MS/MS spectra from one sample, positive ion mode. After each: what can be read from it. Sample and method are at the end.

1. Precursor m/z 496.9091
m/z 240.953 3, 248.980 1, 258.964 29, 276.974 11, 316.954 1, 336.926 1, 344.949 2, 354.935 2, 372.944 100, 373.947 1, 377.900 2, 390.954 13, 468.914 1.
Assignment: Reads as inorganic or metal-containing ion. Confidence 0.80. Retention 87 s.

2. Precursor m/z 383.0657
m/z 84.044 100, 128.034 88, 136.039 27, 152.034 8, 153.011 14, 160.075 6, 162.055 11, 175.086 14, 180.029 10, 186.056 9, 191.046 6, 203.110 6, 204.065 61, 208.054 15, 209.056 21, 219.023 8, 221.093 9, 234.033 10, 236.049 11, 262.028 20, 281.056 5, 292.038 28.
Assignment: Fragments with one fitting formula: 160.075 C10H10NO+, 128.034 C5H6NO3+, 84.044 C4H6NO+. Often a marker: 84.044 (glutamate or glutamine fragment); isomers are possible. Retention 197 s.

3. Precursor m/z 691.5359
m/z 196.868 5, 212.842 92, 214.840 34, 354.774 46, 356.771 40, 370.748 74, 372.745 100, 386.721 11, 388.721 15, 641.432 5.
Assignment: Reads as inorganic or metal-containing ion. Confidence 0.65. Retention 97 s.

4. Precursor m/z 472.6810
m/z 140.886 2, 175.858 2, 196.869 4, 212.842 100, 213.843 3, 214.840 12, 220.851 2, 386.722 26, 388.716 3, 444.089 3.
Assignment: Reads as inorganic or metal-containing ion. Confidence 0.80. Retention 97 s.

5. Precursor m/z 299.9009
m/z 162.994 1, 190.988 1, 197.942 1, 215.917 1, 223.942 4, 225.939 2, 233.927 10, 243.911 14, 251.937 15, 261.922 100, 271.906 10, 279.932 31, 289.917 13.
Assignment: Reads as inorganic or metal-containing ion. Confidence 0.80. Retention 92 s.

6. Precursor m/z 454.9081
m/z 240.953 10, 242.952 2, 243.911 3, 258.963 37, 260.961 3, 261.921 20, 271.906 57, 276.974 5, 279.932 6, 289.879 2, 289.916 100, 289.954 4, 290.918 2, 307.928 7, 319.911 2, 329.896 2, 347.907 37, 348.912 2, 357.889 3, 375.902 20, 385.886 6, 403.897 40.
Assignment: Reads as inorganic or metal-containing ion. Confidence 0.80. Retention 91 s.

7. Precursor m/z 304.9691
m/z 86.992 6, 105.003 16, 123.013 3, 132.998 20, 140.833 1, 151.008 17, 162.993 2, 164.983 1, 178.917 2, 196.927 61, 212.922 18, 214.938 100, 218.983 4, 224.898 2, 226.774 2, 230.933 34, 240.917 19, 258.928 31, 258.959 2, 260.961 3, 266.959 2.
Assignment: Reads as inorganic or metal-containing ion. Confidence 0.80. Retention 93 s.

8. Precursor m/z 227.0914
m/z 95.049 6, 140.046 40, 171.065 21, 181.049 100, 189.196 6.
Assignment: [M+H]+ of C11H14O5; a weak lead is COc1cc(C(=O)CCO)cc(OC)c1O or something close to it. Class: Organooxygen compounds. Confidence 0.52. Retention 306 s.
Peak assignments: 181.049 = C9H9O4+ (C2H6O lost) | 171.065 = C8H11O4+ (C3H4O lost) | 140.046 = C7H8O3+• | 95.049 = C6H7O+
Possible structures for C11H14O5 [M+H]+ (probability): COc1cc(C(=O)CCO)cc(OC)c1O (0.30) | 3-hydroxy-1-(3-hydroxy-4,5-dimethoxyphenyl)propan-1-one, COc1cc(C(=O)CCO)cc(O)c1OC (0.04) | not listed (0.66)

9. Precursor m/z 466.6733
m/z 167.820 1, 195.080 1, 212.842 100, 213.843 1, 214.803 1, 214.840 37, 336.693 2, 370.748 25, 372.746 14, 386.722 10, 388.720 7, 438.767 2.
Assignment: Reads as inorganic or metal-containing ion. Confidence 0.80. Retention 96 s.

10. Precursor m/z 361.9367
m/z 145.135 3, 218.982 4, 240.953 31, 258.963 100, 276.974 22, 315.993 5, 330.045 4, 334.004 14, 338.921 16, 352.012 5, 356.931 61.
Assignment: Reads as inorganic or metal-containing ion. Confidence 0.80. Retention 94 s.

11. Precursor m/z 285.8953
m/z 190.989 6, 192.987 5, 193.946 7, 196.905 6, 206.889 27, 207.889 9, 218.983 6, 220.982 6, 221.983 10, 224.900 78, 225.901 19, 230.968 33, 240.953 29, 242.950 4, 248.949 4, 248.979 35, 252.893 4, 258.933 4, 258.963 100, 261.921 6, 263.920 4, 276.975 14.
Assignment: Reads as inorganic or metal-containing ion. Confidence 0.80. Retention 92 s.

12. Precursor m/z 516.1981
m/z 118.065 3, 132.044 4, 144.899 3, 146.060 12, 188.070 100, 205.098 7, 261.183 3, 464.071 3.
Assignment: Tentative formulas, best first: C28H31NNaO7+, score 0.13. Retention 333 s.

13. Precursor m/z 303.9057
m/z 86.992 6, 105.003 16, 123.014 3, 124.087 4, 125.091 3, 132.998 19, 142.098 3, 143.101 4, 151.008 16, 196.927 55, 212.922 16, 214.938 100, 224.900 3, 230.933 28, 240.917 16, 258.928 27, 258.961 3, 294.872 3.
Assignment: Reads as inorganic or metal-containing ion. Confidence 0.80. Retention 89 s.

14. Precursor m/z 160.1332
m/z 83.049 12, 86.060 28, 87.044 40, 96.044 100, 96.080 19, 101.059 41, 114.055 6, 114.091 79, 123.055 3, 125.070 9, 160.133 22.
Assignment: The ion is C8H18NO2+. Confidence 1.00. Retention 110 s.
Peak assignments: 160.133 = C8H18NO2+ (precursor) | 114.091 = C6H12NO+ (C2H6O lost) | 101.059 = C5H9O2+ (C3H9N lost) | 96.080 = C6H10N+ (C2H8O2 lost) | 87.044 = C4H7O2+ (C4H11N lost) | 86.060 = C4H8NO+ (C4H10O lost) | 83.049 = C5H7O+ (C3H11NO lost)

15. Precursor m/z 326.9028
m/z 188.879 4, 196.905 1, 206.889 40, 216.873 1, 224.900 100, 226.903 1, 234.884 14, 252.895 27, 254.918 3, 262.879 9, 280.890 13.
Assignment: Reads as inorganic or metal-containing ion. Confidence 0.65. Retention 92 s.

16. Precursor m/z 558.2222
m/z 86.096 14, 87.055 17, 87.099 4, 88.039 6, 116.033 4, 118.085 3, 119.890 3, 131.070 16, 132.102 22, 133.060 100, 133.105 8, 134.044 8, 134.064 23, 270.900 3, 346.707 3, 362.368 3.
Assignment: Fragments with one fitting formula: 132.102 C6H14NO2+, 131.070 C6H11O3+, 88.039 C3H6NO2+, 87.055 C3H7N2O+, 86.096 C5H12N+. Retention 117 s.

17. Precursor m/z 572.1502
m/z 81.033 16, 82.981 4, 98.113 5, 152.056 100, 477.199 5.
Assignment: Ion formula probably C20H27N7O11P+. Confidence 0.68. Retention 190 s.
Peak assignments: 152.056 = C5H6N5O+ | 81.033 = C5H5O+
Possible structures for C20H26N7O11P [M+H]+ (probability): Cc1cn(C2CC(OP(=O)(O)OCC3OC(n4cnc5c(=O)[nH]c(N)nc54)CC3O)C(CO)O2)c(=O)[nH]c1=O (0.27) | Cc1cn(C2CC(CO)C(OP(=O)(O)OCC3OC(n4cnc5c(=O)[nH]c(N)nc54)CC3O)O2)c(=O)[nH]c1=O (0.09) | Cc1cn(C2CC(O)C(COP(=O)(O)OC3CC(n4cnc5c(=O)[nH]c(N)nc54)OC3CO)O2)c(=O)[nH]c1=O (0.04) | not listed (0.60)

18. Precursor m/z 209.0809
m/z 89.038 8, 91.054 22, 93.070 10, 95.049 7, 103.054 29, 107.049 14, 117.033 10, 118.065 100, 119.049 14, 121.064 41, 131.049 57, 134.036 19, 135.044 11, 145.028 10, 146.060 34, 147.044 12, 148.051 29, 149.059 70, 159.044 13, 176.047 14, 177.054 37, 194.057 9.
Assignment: The ion is C11H13O4+. May be an in-source fragment. Confidence 1.00. Retention 169 s.
Peak assignments: 177.054 = C10H9O3+ (CH4O lost) | 176.047 = C10H8O3+• | 159.044 = C10H7O2+ (CH6O2 lost) | 149.059 = C9H9O2+ (C2H4O2 lost) | 148.051 = C9H8O2+• | 147.044 = C9H7O2+ (C2H6O2 lost) | 145.028 = C9H5O2+ (C2H8O2 lost) | 135.044 = C8H7O2+ (C3H6O2 lost) | 134.036 = C8H6O2+• | 131.049 = C9H7O+ (C2H6O3 lost) | 121.064 = C8H9O+ (C3H4O3 lost) | 119.049 = C8H7O+ (C3H6O3 lost) | 117.033 = C8H5O+ (C3H8O3 lost) | 107.049 = C7H7O+ | 103.054 = C8H7+ | 95.049 = C6H7O+ | 93.070 = C7H9+ | 91.054 = C7H7+ | 89.038 = C7H5+

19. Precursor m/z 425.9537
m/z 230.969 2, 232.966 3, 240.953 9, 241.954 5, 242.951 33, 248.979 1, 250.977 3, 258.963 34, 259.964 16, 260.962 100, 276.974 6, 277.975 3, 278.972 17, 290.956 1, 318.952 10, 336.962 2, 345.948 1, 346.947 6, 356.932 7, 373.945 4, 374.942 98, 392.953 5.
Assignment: Reads as inorganic or metal-containing ion. Confidence 0.80. Retention 88 s.

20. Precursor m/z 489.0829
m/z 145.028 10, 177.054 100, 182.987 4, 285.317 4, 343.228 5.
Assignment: Tentative formulas, best first: C21H22NaO10S+, score 0.12. Retention 202 s.

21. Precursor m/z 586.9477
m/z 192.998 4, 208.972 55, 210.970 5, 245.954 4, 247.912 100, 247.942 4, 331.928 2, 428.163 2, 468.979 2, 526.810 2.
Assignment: Reads as inorganic or metal-containing ion. Confidence 0.65. Retention 101 s.

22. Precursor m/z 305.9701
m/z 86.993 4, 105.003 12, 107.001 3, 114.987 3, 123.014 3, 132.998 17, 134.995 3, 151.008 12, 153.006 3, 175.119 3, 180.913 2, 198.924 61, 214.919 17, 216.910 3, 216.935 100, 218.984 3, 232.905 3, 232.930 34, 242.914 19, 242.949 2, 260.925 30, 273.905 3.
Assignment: Reads as inorganic or metal-containing ion. Confidence 0.80. Retention 91 s.

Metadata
Organism or sample type: Sorghum bicolor
Acquired on: Orbitrap Fusion
Strain: accession PI56
Method: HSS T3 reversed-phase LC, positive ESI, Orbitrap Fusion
Material: root
Title: Sorghum Root Metabolomics
Keywords: Sorghum, root, plant
